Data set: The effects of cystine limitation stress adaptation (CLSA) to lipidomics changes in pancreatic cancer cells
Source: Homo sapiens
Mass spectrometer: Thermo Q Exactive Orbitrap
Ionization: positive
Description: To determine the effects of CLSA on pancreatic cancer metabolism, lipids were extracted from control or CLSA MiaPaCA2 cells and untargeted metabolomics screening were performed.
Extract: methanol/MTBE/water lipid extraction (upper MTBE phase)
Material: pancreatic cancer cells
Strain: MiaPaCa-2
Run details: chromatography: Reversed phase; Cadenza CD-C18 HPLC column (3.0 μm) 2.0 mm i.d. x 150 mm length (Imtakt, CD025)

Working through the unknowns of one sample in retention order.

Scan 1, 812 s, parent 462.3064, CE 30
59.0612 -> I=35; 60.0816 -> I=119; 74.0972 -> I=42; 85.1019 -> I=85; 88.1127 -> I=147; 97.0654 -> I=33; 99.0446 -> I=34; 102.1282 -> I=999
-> Small ions: 102.1282 C6H16N+, 88.1127 C5H14N+, 85.1019 C6H13+. Tentative formulas, best first: C23H44NO8+, score 0.86.

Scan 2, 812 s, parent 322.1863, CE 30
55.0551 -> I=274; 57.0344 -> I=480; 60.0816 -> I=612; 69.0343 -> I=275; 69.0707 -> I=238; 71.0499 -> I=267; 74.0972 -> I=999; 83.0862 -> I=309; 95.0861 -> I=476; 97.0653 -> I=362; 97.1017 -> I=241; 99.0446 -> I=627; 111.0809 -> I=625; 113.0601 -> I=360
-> Ion formula probably C14H28NO7+.
Peak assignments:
55.0551 C4H7+
57.0344 C3H5O+
69.0343 C4H5O+
69.0707 C5H9+
71.0499 C4H7O+
83.0862 C6H11+
95.0861 C7H11+
97.0653 C6H9O+
97.1017 C7H13+
99.0446 C5H7O2+
111.0809 C7H11O+
113.0601 C6H9O2+

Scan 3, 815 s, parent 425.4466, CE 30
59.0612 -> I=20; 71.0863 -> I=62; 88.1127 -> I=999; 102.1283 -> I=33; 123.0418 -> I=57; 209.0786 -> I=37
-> [M+NH4]+ of C27H53NO; a weak lead is CCCCCCCCC=CCCCCCCCCCCCC(=O)NCCCCC or something close to it. This scan alone may not settle the call.
Peak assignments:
71.0863 C5H11+
88.1127 C5H14N+
Structure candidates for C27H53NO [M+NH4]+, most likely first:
CCCCCCCCC=CCCCCCCCCCCCC(=O)NCCCCC (0.59)
not listed (0.41)

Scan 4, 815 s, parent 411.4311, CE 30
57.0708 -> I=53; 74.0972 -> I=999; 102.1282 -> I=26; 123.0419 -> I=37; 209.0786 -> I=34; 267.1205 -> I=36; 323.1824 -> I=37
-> Tentative formulas, best first: C26H55N2O+, score 0.69. If right, neutral C26H54N2O, [M+H]+. Assuming C26H55N2O+: assigned ions: 74.0972 C4H12N+, 57.0708 C4H9+.

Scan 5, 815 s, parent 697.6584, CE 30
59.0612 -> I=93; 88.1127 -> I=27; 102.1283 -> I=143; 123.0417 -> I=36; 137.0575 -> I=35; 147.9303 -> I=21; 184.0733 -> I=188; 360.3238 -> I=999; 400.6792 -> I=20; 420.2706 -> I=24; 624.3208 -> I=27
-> Ion formula probably C44H86N2NaO2+.
Peak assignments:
59.0612 C2H7N2+
102.1283 C6H16N+
360.3238 C22H43NNaO+

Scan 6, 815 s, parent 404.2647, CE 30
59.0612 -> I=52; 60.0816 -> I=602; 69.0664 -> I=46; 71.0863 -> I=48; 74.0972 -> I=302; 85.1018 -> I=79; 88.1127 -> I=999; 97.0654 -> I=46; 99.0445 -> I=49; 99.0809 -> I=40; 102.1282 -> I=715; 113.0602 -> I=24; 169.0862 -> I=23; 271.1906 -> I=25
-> Small ions: 102.1282 C6H16N+, 88.1127 C5H14N+, 85.1018 C6H13+, 74.0972 C4H12N+.

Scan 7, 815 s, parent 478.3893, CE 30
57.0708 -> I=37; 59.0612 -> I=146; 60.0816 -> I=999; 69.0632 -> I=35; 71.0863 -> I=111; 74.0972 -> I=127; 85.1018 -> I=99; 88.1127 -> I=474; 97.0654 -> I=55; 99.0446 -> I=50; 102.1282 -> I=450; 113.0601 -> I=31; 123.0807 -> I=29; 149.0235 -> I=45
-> Ion formula probably C29H52NO4+. Likely class: Steroids and steroid derivatives.
Peak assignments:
71.0863 C5H11+
85.1018 C6H13+
97.0654 C6H9O+
99.0446 C5H7O2+
149.0235 C8H5O3+

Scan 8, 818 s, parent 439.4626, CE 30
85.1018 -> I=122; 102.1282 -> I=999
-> Ion formula probably C28H59N2O+.
Peak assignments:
85.1018 C6H13+
102.1282 C6H16N+
